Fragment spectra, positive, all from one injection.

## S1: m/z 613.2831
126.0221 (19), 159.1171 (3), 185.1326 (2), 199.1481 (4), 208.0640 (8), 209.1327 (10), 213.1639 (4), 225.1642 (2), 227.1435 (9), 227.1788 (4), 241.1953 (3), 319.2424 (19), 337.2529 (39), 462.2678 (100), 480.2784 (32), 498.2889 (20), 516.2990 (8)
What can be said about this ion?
Ion formula C26H49N2O10S2+; adduct and structure open. Eluted at 2.8 min.

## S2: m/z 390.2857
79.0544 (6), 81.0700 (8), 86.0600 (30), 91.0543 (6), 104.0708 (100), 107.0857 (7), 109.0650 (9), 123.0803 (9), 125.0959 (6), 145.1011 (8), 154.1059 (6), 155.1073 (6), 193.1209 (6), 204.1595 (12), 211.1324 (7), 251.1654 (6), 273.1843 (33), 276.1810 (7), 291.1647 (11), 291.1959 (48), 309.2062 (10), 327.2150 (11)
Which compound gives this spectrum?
Best ion formula, uncertain: C20H40NO6+. This scan alone may not settle the call. Eluted at 2.9 min.
Peaks: 79.0544 C6H7+; 81.0700 C6H9+; 86.0600 C4H8NO+; 91.0543 C7H7+; 104.0708 C4H10NO2+; 107.0857 C8H11+; 109.0650 C7H9O+; 123.0803 C8H11O+; 125.0959 C8H13O+; 145.1011 C11H13+; 155.1073 C9H15O2+; 204.1595 C10H22NO3+; 211.1324 C12H19O3+; 273.1843 C18H25O2+; 276.1810 C13H26NO5+; 291.1959 C18H27O3+ (C2H13NO3 lost); 309.2062 C18H29O4+ (C2H11NO2 lost)

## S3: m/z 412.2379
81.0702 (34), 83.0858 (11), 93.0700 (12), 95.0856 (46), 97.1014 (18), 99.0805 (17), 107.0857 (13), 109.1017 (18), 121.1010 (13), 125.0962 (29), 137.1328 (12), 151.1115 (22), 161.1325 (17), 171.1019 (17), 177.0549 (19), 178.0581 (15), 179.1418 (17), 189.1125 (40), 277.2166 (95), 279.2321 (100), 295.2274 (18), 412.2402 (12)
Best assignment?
Best ion formula, uncertain: C18H38NO7S+. Eluted at 2.9 min.
Peaks: 81.0702 C6H9+; 83.0858 C6H11+; 93.0700 C7H9+; 95.0856 C7H11+; 97.1014 C7H13+; 99.0805 C6H11O+; 107.0857 C8H11+; 109.1017 C8H13+; 121.1010 C9H13+; 125.0962 C8H13O+; 137.1328 C10H17+; 151.1115 C10H15O+; 161.1325 C12H17+; 171.1019 C9H15O3+; 177.0549 C10H9O3+; 189.1125 C9H17O4+; 412.2402 C18H38NO7S+ precursor

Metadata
Species: Mus musculus
Instrument: Q Exactive
Preparation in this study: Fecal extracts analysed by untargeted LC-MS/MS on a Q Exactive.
Study design: Fecal metabolomics of mice on normal chow or high-fat diet, given a bile salt hydrolase (BSH) treatment, an inactive BSH control, or a vehicle. The design tests how BSH activity and diet change the fecal metabolome.
Sample metadata: material: feces; medium: normal chow diet; treatment: BSH active (BSH+)
Study: BSH diet mouse fecal QE
Keywords: bile, bile salt hydrolase, diet, fecal
